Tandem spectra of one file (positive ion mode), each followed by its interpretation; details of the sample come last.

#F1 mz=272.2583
{"moz": [86.0598, 100.0756, 254.2474, 255.2516, 272.2577], "h": [7, 12, 100, 6, 60], "ion": ["C4H8NO+ (C12H26O lost)", "C5H10NO+ (C11H24O lost)", "C16H32NO+ (H2O lost)", "", "C16H34NO2+ precursor"]}
-> Likely formula C16H33NO2 ([M+H]+, ion C16H34NO2+). Confidence 0.81. RT = 12.3 min.
Ranked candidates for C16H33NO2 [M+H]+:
- CCCCCCCCCCCCN1CCOC(O)C1 (in silico) 0.11
- not listed 0.89

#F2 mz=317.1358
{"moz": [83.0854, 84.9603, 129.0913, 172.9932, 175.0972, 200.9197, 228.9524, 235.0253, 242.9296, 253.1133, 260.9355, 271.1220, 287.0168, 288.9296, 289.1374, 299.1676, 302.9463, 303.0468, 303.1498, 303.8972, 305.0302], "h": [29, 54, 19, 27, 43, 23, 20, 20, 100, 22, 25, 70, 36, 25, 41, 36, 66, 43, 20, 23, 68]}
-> No formula scored well. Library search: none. RT = 12.3 min

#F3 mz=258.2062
{"moz": [69.0702, 81.0702, 83.0856, 84.9597, 95.0855, 97.1011, 109.1012, 121.1011, 138.1278, 177.1627, 194.1906, 194.9379, 201.9414, 212.2013, 212.9453, 222.1866, 226.1779, 226.9593, 230.9571, 240.1962, 240.2679, 241.1977, 243.9302], "h": [5, 5, 6, 23, 9, 6, 4, 6, 4, 9, 15, 4, 3, 5, 31, 4, 4, 3, 33, 100, 22, 5, 3], "ion": ["C5H9+ (C9H19NO3 lost)", "C6H9+ (C8H19NO3 lost)", "C6H11+ (C8H17NO3 lost)", "", "C7H11+ (C7H17NO3 lost)", "C7H13+ (C7H15NO3 lost)", "", "C9H13+ (C5H15NO3 lost)", "", "C13H21+ (CH7NO3 lost)", "C13H24N+ (CH2O2 + H2O lost)", "", "", "C13H26NO+ (CH2O2 lost)", "", "", "", "", "", "C14H26NO2+ (H2O lost)", "", "", ""]}
-> Likely formula C14H27NO3 ([M+H]+, ion C14H28NO3+). Confidence 0.83. RT = 12.4 min

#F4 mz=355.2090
{"moz": [323.1824, 324.1870, 337.1989, 341.1798], "h": [100, 6, 10, 3], "ion": ["C16H28NaO5+ (CH4O lost)", "", "C17H30NaO5+ (H2O lost)", ""]}
-> Likely formula C17H32O6 ([M+Na]+, ion C17H32NaO6+). Confidence 0.73. RT = 12.7 min

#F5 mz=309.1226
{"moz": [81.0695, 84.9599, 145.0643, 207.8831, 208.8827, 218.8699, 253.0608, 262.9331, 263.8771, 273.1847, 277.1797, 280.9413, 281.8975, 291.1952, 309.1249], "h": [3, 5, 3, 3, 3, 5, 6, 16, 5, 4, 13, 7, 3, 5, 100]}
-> Losses from the precursor: C4H8 to 253.0608. No formula scored well. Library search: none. RT = 12.9 min

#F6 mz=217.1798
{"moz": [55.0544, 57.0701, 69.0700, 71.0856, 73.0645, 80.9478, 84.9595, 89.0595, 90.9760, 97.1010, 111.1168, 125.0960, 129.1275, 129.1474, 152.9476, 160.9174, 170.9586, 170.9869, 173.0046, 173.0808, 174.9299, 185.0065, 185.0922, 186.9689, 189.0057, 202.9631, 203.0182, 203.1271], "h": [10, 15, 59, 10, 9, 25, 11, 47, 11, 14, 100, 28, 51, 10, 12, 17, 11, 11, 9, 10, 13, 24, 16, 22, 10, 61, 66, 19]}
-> Likely formula C12H24O3 ([M+H]+, ion C12H25O3+). RT = 13.0 min

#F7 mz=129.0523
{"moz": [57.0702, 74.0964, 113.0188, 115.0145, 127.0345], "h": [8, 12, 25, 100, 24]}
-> Reads as magnesium adduct ion (MgC6H10Na+). Confidence 0.62. RT = 13.1 min

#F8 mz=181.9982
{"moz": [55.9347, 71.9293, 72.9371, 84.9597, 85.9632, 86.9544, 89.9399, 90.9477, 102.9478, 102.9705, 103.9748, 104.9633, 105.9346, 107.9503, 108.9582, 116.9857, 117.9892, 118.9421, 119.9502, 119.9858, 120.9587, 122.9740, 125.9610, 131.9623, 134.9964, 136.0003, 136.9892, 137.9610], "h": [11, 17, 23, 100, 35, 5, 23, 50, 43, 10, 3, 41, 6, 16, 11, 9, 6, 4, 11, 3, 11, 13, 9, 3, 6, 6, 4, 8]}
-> Reads as inorganic or metal-containing ion. Confidence 0.80. RT = 13.2 min

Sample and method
Sample origin: Mus musculus
Instrument: Q Exactive HF
Study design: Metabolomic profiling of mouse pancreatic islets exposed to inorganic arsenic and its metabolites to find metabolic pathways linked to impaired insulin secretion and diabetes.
This injection: material: pancreatic islets
Dataset: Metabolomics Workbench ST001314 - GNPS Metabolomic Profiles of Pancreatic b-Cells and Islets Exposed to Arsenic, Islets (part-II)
